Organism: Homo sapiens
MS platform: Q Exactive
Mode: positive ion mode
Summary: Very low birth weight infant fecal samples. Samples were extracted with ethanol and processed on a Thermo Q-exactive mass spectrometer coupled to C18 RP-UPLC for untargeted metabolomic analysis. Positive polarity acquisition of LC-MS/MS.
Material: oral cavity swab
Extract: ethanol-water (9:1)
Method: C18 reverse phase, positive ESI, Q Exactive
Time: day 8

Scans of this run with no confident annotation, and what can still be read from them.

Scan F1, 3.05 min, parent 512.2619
{59.050, 58}(C3H7O+) {95.049, 62}(C6H7O+) {95.085, 62}(C7H11+) {99.044, 77}(C5H7O2+) {105.070, 62}(C8H9+) {107.049, 268}(C7H7O+)
{107.085, 68}(C8H11+) {109.065, 57}(C7H9O+) {119.049, 78}(C8H7O+) {125.096, 105} {131.049, 73}(C9H7O+) {133.065, 202}(C9H9O+)
{137.060, 999}(C8H9O2+) {138.063, 72} {147.044, 150}(C9H7O2+) {147.080, 95}(C10H11O+) {151.075, 82}(C9H11O2+) {161.060, 270}(C10H9O2+)
{179.070, 94}(C10H11O3+) {187.112, 94}(C13H15O+) {223.075, 176}(C15H11O2+) {235.075, 90}(C16H11O2+) {237.091, 75}(C16H13O2+) {253.086, 250}(C16H13O3+)
{254.092, 76} {267.099, 75}(C15H16NaO3+) {267.120, 191}(C12H20NaO5+) {279.137, 109} {293.152, 253} {305.153, 108}(C19H22NaO2+)
{429.206, 295} {430.210, 109} {441.206, 232} {442.209, 77} {459.217, 320} {460.220, 107}
Annotation?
Best ion formula, uncertain: C27H39NNaO7+. Another ion of the same compound would help confirm this.

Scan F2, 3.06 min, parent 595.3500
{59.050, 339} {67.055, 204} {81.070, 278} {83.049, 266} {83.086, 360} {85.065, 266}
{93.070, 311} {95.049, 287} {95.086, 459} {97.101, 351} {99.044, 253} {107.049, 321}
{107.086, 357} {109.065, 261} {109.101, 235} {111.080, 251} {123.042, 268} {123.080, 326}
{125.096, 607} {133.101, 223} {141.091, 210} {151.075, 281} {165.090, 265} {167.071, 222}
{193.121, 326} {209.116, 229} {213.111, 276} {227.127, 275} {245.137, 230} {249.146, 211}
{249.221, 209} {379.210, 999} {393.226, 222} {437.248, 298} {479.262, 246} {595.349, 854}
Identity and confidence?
Small ions: 133.101 C10H13+, 109.101 C8H13+, 107.086 C8H11+, 97.101 C7H13+, 95.086 C7H11+, 93.070 C7H9+, 83.086 C6H11+, 81.070 C6H9+, 67.055 C5H7+, 59.050 C3H7O+.

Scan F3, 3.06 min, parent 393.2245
{59.050, 138}(C3H7O+) {71.049, 147}(C4H7O+) {81.070, 183}(C6H9+) {83.049, 141}(C5H7O+) {85.065, 160}(C5H9O+) {93.070, 182}(C7H9+)
{95.049, 163}(C6H7O+) {95.085, 248}(C7H11+) {97.065, 130}(C6H9O+) {99.044, 260}(C5H7O2+) {99.080, 129}(C6H11O+) {105.070, 111}(C8H9+)
{107.086, 257}(C8H11+) {109.065, 203}(C7H9O+) {109.101, 169}(C8H13+) {111.080, 137}(C7H11O+) {119.086, 147}(C9H11+) {121.101, 147}
{123.080, 184} {125.096, 337} {127.075, 149}(C7H11O2+) {127.112, 179}(C8H15O+) {133.101, 130}(C10H13+) {135.080, 165}(C9H11O+)
{137.096, 113}(C9H13O+) {145.101, 121}(C11H13+) {147.117, 123}(C11H15+) {149.096, 153}(C10H13O+) {153.091, 143}(C9H13O2+) {155.106, 125}(C9H15O2+)
{163.112, 127}(C11H15O+) {165.091, 135}(C10H13O2+) {193.122, 116}(C12H17O2+) {205.122, 114}(C13H17O2+) {259.132, 220}(C16H19O3+) {393.224, 999}(C22H33O6+ precursor)
Annotation?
Likely formula C22H32O6 ([M+H]+, ion C22H33O6+). This scan alone may not settle the call.

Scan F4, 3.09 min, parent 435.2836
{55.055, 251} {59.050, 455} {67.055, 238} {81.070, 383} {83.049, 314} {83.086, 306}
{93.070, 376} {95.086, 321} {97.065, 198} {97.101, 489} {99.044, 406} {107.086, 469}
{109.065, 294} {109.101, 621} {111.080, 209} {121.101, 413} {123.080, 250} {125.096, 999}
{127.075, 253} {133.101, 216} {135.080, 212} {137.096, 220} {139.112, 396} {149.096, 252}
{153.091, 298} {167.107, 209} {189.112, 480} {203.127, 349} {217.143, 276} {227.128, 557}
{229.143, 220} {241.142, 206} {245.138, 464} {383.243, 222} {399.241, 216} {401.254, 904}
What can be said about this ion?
Candidate ion formulas, none certain: C24H39N2O5+ 0.17. Small ions: 133.101 C10H13+, 109.101 C8H13+, 107.086 C8H11+, 97.101 C7H13+, 95.086 C7H11+, 93.070 C7H9+, 83.086 C6H11+, 81.070 C6H9+, 67.055 C5H7+, 59.050 C3H7O+, 55.055 C4H7+.

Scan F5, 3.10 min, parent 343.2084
{59.050, 210}(C3H7O+) {67.055, 122}(C5H7+) {71.049, 135}(C4H7O+) {79.054, 131}(C6H7+) {81.070, 224}(C6H9+) {83.049, 151}(C5H7O+)
{93.070, 230}(C7H9+) {95.049, 177}(C6H7O+) {95.086, 342}(C7H11+) {97.065, 159}(C6H9O+) {97.101, 132}(C7H13+) {99.044, 203}(C5H7O2+)
{99.081, 167}(C6H11O+) {105.034, 294}(C7H5O+) {107.086, 257}(C8H11+) {109.065, 171}(C7H9O+) {109.101, 216}(C8H13+) {111.080, 131}(C7H11O+)
{119.086, 156}(C9H11+) {121.101, 198} {123.081, 239} {125.096, 255} {133.101, 142}(C10H13+) {137.096, 155}(C9H13O+)
{139.112, 127}(C9H15O+) {149.096, 134}(C10H13O+) {153.091, 132}(C9H13O2+) {155.107, 209}(C9H15O2+) {163.075, 441}(C10H11O2+) {195.102, 127}(C11H15O3+)
{209.117, 155}(C12H17O3+) {221.118, 172} {291.195, 237} {307.190, 144}(C18H27O4+ (loss of 2 H2O)) {309.205, 210} {343.210, 999}(C18H31O6+ precursor)
What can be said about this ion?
Likely formula C18H30O6 ([M+H]+, ion C18H31O6+).

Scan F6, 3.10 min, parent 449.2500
{55.055, 105}(C4H7+) {59.050, 284}(C3H7O+) {67.055, 81}(C5H7+) {81.070, 114}(C6H9+) {83.049, 148}(C5H7O+) {85.065, 99}(C5H9O+)
{93.070, 92}(C7H9+) {95.049, 92}(C6H7O+) {95.086, 119}(C7H11+) {97.065, 82}(C6H9O+) {97.101, 90}(C7H13+) {99.044, 145}(C5H7O2+)
{101.060, 80}(C5H9O2+) {107.086, 140}(C8H11+) {109.065, 95}(C7H9O+) {109.101, 84}(C8H13+) {119.086, 76}(C9H11+) {121.101, 75}
{123.081, 116} {125.096, 227} {135.081, 82}(C9H11O+) {149.096, 72}(C10H13O+) {153.091, 76}(C9H13O2+) {165.091, 93}(C10H13O2+)
{183.102, 91}(C10H15O3+) {189.111, 77}(C9H17O4+) {191.105, 82} {193.120, 149}(C10H18NaO2+) {227.128, 174}(C12H19O4+) {245.138, 122}(C12H21O5+)
{249.110, 89} {249.146, 73}(C13H22NaO3+) {307.151, 234}(C15H24NaO5+) {333.168, 152}(C17H26NaO5+) {415.233, 71} {449.249, 999}(C23H38NaO7+ precursor)
Identity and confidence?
Likely formula C23H38O7 ([M+Na]+, ion C23H38NaO7+). This scan alone may not settle the call.

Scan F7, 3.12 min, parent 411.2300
{59.050, 247}(C3H7O+) {71.049, 383}(C4H7O+) {81.070, 337}(C6H9+) {83.049, 397}(C5H7O+) {85.065, 548}(C5H9O+) {93.070, 421}(C7H9+)
{95.049, 302}(C6H7O+) {95.086, 412}(C7H11+) {97.065, 251}(C6H9O+) {99.044, 672}(C5H7O2+) {99.080, 223}(C6H11O+) {107.086, 579}(C8H11+)
{109.065, 453}(C7H9O+) {109.101, 435}(C8H13+) {119.086, 308}(C9H11+) {121.101, 472} {123.080, 445} {125.060, 242}(C7H9O2+)
{125.096, 660} {127.075, 325}(C7H11O2+) {127.112, 509}(C8H15O+) {133.101, 283}(C10H13+) {135.080, 271}(C9H11O+) {137.096, 238}(C9H13O+)
{145.101, 252}(C11H13+) {147.117, 229}(C11H15+) {149.096, 353}(C10H13O+) {151.112, 259}(C10H15O+) {153.091, 301}(C9H13O2+) {155.107, 297}(C9H15O2+)
{163.112, 240}(C11H15O+) {165.091, 246}(C10H13O2+) {167.107, 519}(C10H15O2+) {183.102, 294}(C10H15O3+) {240.159, 290}(C13H22NO3+) {411.234, 999}(C21H35N2O4S+ precursor)
Which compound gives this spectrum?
Best ion formula, uncertain: C21H35N2O4S+. Another ion of the same compound would help confirm this.

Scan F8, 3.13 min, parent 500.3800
{59.050, 999}(C3H7O+) {71.049, 163}(C4H7O+) {81.070, 151}(C6H9+) {83.049, 128}(C5H7O+) {93.070, 154}(C7H9+) {95.049, 167}(C6H7O+)
{95.086, 193}(C7H11+) {97.065, 116}(C6H9O+) {99.044, 477}(C5H7O2+) {99.080, 102}(C6H11O+) {105.070, 100}(C8H9+) {107.086, 236}(C8H11+)
{109.065, 166}(C7H9O+) {109.101, 147}(C8H13+) {111.080, 109}(C7H11O+) {117.091, 378}(C6H13O2+) {119.086, 142}(C9H11+) {121.101, 123}
{123.080, 167} {125.060, 90}(C7H9O2+) {125.096, 219} {133.101, 137}(C10H13+) {135.081, 113}(C9H11O+) {137.096, 114}(C9H13O+)
{143.107, 106}(C8H15O2+) {145.101, 115}(C11H13+) {149.096, 150}(C10H13O+) {153.091, 115}(C9H13O2+) {155.107, 102}(C9H15O2+) {159.117, 93}(C12H15+)
{163.112, 117}(C11H15O+) {165.091, 137}(C10H13O2+) {167.107, 90}(C10H15O2+) {175.133, 127}(C9H19O3+) {183.102, 152}(C10H15O3+) {447.350, 97}
What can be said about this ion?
Tentatively PPG (8), CC(O)COC(C)COC(C)COC(C)COC(C)COC(C)COC(C)COC(C)CO (C24H50O9, [M+NH4]+).
Candidates for C24H50O9 [M+NH4]+, with the chance of each: PPG (8), CC(O)COC(C)COC(C)COC(C)COC(C)COC(C)COC(C)COC(C)CO, p=0.56 | CC(O)COC(C)COC(C)COC(C)COCC(C)OCC(C)OCC(C)OCC(C)O, p=0.08 | something else, p=0.36
